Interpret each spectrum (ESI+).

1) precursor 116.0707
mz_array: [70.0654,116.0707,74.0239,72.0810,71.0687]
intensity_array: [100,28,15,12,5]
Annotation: Likely Proline, O=C(O)C1CCCN1 (C5H9NO2, [M+H]+). Likely class: Carboxylic acids and derivatives. RT = 18 s.
Peak formulas, by exact mass: 116.0707: C5H10NO2+ precursor; 74.0239: C2H4NO2+ loss of C3H6; 72.0810: C4H10N+ loss of CO2; 70.0654: C4H8N+ pyrrolinium (proline/pyrrolidine immonium)
Structure candidates for C5H9NO2 [M+H]+, most likely first: Proline, O=C(O)C1CCCN1, p=0.78; not listed, p=0.22

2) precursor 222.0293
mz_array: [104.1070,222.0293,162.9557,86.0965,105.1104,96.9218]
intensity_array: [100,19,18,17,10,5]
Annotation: Likely Phosphocholine, C[N+](C)(C)CCOP(=O)([O-])O (C5H14NO4P, [M+K]+). A better scan would help confirm this. RT = 19 s.
Peak formulas, by exact mass: 222.0293: C5H14KNO4P+ precursor; 162.9557: C2H5KO4P+ loss of C3H9N; 104.1070: C5H14NO+ choline; 86.0965: C5H12N+
Structure candidates for C5H14NO4P [M+K]+, most likely first: Phosphocholine, C[N+](C)(C)CCOP(=O)([O-])O, p=0.76; not listed, p=0.24

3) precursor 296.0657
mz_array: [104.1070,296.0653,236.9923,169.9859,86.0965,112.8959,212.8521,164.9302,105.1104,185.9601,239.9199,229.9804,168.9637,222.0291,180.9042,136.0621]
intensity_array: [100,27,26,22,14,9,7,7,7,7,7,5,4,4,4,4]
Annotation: Likely Glycero-3-phosphocholine, C[N+](C)(C)CCOP(=O)([O-])OCC(O)CO (C8H20NO6P, [M+K]+). Likely class: Glycerophospholipids. Another ion of the same compound would help confirm this. RT = 19 s.
Peak formulas, by exact mass: 296.0653: C8H20KNO6P+ precursor; 236.9923: C5H11KO6P+ (*CCOP(=O)([O-])OCC(O)CO); 222.0291: C5H14KNO4P+ loss of C3H6O2; 104.1070: C5H14NO+ choline; 86.0965: C5H12N+

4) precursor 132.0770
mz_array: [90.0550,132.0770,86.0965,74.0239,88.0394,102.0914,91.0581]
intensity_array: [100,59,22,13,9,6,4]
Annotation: Likely Creatine, CN(CC(=O)O)C(=N)N (C4H9N3O2, [M+H]+). Likely class: Carboxylic acids and derivatives. RT = 19 s.
Peak formulas, by exact mass: 132.0770: C4H10N3O2+ precursor; 90.0550: C3H8NO2+ loss of CH2N2; 88.0394: C3H6NO2+ loss of CH4N2; 74.0239: C2H4NO2+ loss of C2H6N2
Structure candidates for C4H9N3O2 [M+H]+, most likely first: Creatine, CN(CC(=O)O)C(=N)N, p=0.89; not listed, p=0.11

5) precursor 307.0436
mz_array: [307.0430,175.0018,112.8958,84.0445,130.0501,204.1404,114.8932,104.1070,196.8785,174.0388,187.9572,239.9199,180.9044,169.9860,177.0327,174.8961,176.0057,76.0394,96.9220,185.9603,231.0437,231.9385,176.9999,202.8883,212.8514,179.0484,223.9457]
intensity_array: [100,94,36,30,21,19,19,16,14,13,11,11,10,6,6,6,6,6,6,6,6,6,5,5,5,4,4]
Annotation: Neutral losses: C5H8O4 to 175.0018. By mass alone: 130.0501 C5H8NO3+, 104.1070 C5H14NO+, 84.0445 C4H6NO+, 76.0394 C2H6NO2+. Possible markers: 104.1070 (choline), 84.0445 (glutamate or glutamine fragment). No confident formula. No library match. RT = 20 s

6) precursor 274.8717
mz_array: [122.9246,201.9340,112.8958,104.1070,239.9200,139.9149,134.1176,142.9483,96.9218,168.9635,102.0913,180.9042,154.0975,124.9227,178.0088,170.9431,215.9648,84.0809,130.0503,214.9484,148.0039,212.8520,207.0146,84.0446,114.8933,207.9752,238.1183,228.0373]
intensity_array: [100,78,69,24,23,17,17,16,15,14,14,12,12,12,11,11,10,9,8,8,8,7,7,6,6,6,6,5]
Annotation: No confident formula. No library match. RT = 20 s

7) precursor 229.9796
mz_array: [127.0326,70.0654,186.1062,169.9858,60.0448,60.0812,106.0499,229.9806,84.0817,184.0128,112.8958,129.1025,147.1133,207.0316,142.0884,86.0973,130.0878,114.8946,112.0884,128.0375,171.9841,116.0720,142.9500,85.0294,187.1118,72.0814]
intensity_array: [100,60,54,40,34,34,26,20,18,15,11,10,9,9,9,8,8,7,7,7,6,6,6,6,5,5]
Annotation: No confident formula. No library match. RT = 20 s

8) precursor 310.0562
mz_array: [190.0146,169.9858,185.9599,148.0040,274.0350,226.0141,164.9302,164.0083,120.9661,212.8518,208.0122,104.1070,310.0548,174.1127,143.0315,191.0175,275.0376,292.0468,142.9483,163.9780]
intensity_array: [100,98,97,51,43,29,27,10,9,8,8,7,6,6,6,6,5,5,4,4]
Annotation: Best ion formula, uncertain: C8H17NNaO8S+. Another ion of the same compound would help confirm this. RT = 21 s.
Peak formulas, by exact mass: 310.0548: C8H17NNaO8S+ precursor; 292.0468: C8H15NNaO7S+ loss of H2O; 190.0146: C4H9NNaO4S+; 148.0040: C2H7NNaO3S+; 143.0315: C4H8NaO4+; 104.1070: C5H14NO+

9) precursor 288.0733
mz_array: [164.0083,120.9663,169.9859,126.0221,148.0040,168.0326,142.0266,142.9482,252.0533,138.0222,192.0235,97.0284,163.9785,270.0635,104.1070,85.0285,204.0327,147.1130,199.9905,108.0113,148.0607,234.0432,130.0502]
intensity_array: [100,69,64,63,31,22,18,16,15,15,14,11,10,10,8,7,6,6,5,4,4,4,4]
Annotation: Best ion formula, uncertain: C8H18NO8S+. A better scan would help confirm this. Some main peaks are unassigned, so the spectrum may be mixed. RT = 22 s

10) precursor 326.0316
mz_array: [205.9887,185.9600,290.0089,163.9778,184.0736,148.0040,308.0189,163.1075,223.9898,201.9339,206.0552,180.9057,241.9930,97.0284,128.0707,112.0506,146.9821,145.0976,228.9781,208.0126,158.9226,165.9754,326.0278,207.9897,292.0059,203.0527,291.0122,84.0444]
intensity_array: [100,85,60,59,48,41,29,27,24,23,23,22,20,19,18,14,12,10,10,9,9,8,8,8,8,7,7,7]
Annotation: Neutral losses: C6H10O5 to 163.9778. By mass alone: 84.0444 C4H6NO+. No confident formula. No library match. RT = 23 s

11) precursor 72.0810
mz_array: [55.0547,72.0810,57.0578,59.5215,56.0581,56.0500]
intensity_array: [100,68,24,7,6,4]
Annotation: The ion is C4H10N+. RT = 24 s.
Peak formulas, by exact mass: 72.0810: C4H10N+ precursor; 56.0500: C3H6N+ loss of CH4; 55.0547: C4H7+ loss of NH3

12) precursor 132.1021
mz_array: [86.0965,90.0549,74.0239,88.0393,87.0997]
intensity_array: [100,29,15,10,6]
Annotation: [M+H]+ of C6H13NO2; a weak lead is Leucine, CC(C)CC(N)C(=O)O or something close to it. Likely class: Carboxylic acids and derivatives. RT = 24 s.
Peak formulas, by exact mass: 90.0549: C3H8NO2+ loss of C3H6; 88.0393: C3H6NO2+ loss of C3H8; 86.0965: C5H12N+ loss of CH2O2; 74.0239: C2H4NO2+ loss of C4H10
Structure candidates for C6H13NO2 [M+H]+, most likely first: Leucine, CC(C)CC(N)C(=O)O, p=0.64; Isoleucine, CCC(C)C(N)C(=O)O, p=0.05; not listed, p=0.31

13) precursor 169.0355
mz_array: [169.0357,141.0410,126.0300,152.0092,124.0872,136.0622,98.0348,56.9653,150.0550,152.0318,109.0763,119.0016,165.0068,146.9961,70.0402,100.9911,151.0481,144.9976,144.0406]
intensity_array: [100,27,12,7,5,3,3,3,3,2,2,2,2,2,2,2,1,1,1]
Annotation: Likely Uric acid, O=c1[nH]c(=O)c2[nH]c(O)nc2[nH]1 (C5H4N4O3, [M+H]+). Likely class: Imidazopyrimidines. RT = 25 s.
Peak formulas, by exact mass: 169.0357: C5H5N4O3+ precursor; 141.0410: C4H5N4O2+ loss of CO; 126.0300: C4H4N3O2+ loss of HNCO; 98.0348: C3H4N3O+ loss of C2HNO2
Structure candidates for C5H4N4O3 [M+H]+, most likely first: Uric acid, O=c1[nH]c(=O)c2[nH]c(O)nc2[nH]1, p=0.83; not listed, p=0.17

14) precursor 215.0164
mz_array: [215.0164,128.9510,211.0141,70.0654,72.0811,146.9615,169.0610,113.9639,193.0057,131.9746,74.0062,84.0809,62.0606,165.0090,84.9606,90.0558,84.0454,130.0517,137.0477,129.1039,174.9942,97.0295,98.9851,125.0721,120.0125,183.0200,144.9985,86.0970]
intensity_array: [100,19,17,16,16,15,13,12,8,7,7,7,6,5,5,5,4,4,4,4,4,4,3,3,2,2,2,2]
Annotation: No confident formula. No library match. RT = 27 s

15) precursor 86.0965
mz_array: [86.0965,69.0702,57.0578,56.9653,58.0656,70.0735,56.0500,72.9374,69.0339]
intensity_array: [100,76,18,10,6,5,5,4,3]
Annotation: Likely formula C5H11N ([M+H]+, ion C5H12N+). RT = 27 s.
Peak formulas, by exact mass: 86.0965: C5H12N+ precursor; 69.0702: C5H9+ loss of NH3; 58.0656: C3H8N+ loss of C2H4; 56.0500: C3H6N+ loss of C2H6

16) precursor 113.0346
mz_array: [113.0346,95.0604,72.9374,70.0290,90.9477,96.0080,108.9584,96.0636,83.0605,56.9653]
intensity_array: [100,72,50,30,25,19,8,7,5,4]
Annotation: Likely Uracil, O=c1cc[nH]c(=O)[nH]1 (C4H4N2O2, [M+H]+). RT = 28 s

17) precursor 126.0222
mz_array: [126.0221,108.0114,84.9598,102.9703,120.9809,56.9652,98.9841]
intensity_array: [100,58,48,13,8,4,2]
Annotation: Taurine, NCCS(=O)(=O)O; C2H7NO3S, [M+H]+. No standard was run. RT = 29 s

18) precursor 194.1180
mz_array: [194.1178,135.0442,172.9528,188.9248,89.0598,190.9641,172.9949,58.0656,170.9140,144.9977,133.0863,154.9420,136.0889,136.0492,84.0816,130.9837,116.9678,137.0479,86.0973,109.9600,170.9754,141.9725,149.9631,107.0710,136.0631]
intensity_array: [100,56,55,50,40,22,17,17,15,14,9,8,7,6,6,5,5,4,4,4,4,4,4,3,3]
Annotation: The ion is C11H16NO2+. A better scan would help confirm this. RT = 30 s

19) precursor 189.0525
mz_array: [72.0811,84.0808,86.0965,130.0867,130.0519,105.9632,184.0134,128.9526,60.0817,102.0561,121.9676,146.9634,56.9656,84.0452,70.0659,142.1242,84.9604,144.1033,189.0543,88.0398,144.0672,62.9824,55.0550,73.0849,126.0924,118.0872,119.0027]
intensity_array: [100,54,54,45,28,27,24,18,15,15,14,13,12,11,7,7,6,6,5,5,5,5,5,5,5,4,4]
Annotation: By mass alone: 102.0561 C4H8NO2+, 88.0398 C3H6NO2+, 84.0808 C5H10N+, 84.0452 C4H6NO+, 72.0811 C4H10N+, 70.0659 C4H8N+. Possible markers: 84.0808 (lysine or pipecolate immonium). No confident formula. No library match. RT = 31 s

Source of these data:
Organism or sample type: Mus musculus
Acquired on: Q-Exactive
Preparation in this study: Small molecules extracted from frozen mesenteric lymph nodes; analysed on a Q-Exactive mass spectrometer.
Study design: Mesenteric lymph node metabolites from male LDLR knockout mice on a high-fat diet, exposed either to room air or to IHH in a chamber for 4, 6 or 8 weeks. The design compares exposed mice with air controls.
This injection: time: 4 weeks; material: mesenteric lymph node; treatment: IHH exposure in chamber; medium: high-fat diet; genotype: LDLR knockout; latitude and longitude as deposited: 32.84 N, 117.26 W
Project: Mouse Mesenteric Lymph Node Metabolites
